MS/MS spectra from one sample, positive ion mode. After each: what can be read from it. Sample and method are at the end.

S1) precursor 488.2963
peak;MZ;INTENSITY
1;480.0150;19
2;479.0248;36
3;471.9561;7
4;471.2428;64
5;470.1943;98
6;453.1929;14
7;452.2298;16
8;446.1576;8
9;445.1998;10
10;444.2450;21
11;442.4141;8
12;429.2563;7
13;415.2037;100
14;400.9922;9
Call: Ion formula probably C28H42NO6+. A better scan would help confirm this. Some main peaks are unassigned, so the spectrum may be mixed. Observed at 45 s.

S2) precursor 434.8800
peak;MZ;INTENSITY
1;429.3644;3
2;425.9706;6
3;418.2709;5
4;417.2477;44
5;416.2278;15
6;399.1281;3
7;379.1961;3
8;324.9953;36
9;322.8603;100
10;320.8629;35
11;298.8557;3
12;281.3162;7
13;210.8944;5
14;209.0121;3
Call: Ion formula probably C12H5BrN4NaO4S2+. Observed at 240 s.

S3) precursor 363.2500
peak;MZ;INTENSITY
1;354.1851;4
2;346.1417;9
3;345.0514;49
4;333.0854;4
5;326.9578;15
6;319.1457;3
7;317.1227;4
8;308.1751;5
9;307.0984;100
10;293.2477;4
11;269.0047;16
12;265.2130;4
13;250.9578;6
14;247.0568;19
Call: Ion formula probably C22H35O4+. Some main peaks are unassigned, so the spectrum may be mixed. Observed at 422 s.

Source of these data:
Source: Homo sapiens
Acquired on: LTQ Orbitrap Velos
Preparation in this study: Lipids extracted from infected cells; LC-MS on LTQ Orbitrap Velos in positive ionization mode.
Strain: 2B4
Method: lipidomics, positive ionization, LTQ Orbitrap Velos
Treatment: mock infection
Dose: MOI 5
Material: cells
Time: 0 h post-infection
Data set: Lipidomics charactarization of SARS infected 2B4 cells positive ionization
